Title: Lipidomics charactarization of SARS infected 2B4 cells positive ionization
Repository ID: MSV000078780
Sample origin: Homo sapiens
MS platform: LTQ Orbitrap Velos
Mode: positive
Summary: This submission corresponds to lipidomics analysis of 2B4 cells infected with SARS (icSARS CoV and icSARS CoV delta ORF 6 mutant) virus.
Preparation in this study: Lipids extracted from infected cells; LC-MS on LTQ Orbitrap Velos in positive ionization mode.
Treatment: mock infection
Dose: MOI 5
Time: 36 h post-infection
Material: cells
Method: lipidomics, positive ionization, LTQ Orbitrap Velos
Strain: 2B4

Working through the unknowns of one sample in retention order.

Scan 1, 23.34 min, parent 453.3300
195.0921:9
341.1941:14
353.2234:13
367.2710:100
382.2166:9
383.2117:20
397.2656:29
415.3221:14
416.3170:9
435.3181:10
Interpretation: Candidate ion formulas, none certain: C25H45N2O5+, score 0.25. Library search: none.

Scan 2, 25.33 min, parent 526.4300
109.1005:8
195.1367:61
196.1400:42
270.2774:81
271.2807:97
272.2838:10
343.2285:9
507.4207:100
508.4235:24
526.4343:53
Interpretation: Small ions: 109.1005 C8H13+. No confident formula. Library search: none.

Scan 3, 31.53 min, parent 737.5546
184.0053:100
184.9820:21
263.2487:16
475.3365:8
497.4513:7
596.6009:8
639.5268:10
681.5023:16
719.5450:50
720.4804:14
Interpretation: Mass differences fit H2O to 719.5450. Candidate ion formulas, none certain: C42H78N2O6P+, score 0.08. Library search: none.

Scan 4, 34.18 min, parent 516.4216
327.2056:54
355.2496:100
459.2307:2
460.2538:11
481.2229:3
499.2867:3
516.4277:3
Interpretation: Ion formula C29H58NO6+; adduct and structure open. A better scan would help confirm this. Some main peaks are unassigned, so the spectrum may be mixed.

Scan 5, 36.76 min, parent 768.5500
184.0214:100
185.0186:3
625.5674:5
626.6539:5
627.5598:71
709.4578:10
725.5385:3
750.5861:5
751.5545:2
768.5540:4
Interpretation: Tentative composition C43H79NO8P+. A better scan would help confirm this.

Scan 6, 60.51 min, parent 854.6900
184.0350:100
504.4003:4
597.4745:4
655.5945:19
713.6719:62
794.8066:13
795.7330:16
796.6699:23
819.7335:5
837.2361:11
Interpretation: A weak lead: PE O-43:0, C48H98NO7P, [M+Na]+. This ion alone may not settle the call.
Fragment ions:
- m/z 713.6719 C46H90NaO3+

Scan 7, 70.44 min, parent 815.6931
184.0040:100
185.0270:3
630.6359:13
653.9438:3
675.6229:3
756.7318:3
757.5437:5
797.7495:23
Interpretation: Tentative composition C47H96N2O6P+.

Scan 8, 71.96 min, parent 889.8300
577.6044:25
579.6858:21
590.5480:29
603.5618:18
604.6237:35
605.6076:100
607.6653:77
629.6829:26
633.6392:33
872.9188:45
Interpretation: Tentative composition C57H110NO5+. What was isolated is the M+1 isotope of that ion.

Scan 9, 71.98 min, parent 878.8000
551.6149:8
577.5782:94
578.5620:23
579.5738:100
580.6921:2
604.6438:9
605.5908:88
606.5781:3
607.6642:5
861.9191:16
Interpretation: Ion formula C55H106NO6+; adduct and structure open. What was isolated is the M+2 isotope of that ion.

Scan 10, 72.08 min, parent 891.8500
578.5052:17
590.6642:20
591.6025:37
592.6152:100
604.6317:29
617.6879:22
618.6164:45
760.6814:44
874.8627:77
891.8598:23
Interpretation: Tentative composition C57H112NO5+. What was isolated is the M+1 isotope of that ion.
